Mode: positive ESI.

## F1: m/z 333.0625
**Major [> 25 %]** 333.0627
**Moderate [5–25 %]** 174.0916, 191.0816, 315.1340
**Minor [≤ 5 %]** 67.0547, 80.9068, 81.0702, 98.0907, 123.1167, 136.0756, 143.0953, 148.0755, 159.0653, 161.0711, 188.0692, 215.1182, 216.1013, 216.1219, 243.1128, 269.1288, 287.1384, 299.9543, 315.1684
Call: Likely Sulfadimethoxine, COc1cc(NS(=O)(=O)c2ccc(N)cc2)nc(OC)n1 (C12H14N4O4S, [M+Na]+). Likely class: Benzene and substituted derivatives. Another ion of the same compound would help confirm this. Elutes at 219 s.
Annotated peaks: m/z 67.0547 C5H7+; m/z 81.0702 C6H9+; m/z 136.0756 C8H10NO+; m/z 148.0755 C9H10NO+; m/z 159.0653 C7H11O4+; m/z 161.0711 C9H9N2O+; m/z 174.0916 C11H12NO+; m/z 191.0816 C10H11N2O2+; m/z 216.1013 C11H12N4O+•; m/z 333.0627 C12H14N4NaO4S+ (precursor)

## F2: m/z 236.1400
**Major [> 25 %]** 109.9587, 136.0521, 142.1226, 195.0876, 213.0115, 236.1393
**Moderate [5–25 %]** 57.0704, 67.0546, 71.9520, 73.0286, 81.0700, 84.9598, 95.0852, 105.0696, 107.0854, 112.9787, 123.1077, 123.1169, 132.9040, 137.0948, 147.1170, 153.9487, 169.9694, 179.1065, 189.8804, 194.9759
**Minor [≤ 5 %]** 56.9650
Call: Fragments with one fitting formula: 147.1170 C11H15+, 142.1226 C8H16NO+, 123.1169 C9H15+, 107.0854 C8H11+, 105.0696 C8H9+, 95.0852 C7H11+, 81.0700 C6H9+, 73.0286 C3H5O2+, 67.0546 C5H7+, 57.0704 C4H9+. Elutes at 242 s.

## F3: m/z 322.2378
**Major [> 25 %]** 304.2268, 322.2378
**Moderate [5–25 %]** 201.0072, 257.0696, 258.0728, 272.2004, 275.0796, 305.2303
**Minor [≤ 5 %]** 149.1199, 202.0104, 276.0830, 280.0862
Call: Likely formula C19H31NO3 ([M+H]+, ion C19H32NO3+). A better scan would help confirm this. Elutes at 263 s.
Candidates for C19H31NO3 [M+H]+, with the chance of each: 0.09 Penicolinate D, COC(=O)c1ccc(CCCCCCCCCCC(C)O)cn1; 0.03 CCCCCCCCC1CCC(O)c2[nH]c(C)c(OC)c(=O)c21; 0.88 not listed
Annotated peaks: m/z 272.2004 C18H26NO+ loss of CH6O2; m/z 304.2268 C19H30NO2+ loss of H2O; m/z 322.2378 C19H32NO3+ (precursor)

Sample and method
Organism: Mus musculus
Acquired on: Q Exactive
Study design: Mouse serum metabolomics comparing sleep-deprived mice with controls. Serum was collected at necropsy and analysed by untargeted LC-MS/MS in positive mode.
Run details: extract: methanol-water (4:1); method: C18 reverse phase, positive mode, Q Exactive; strain: C57BL/6N; treatment: sleep deprivation; material: serum
Data set: ONR Primary - plasma
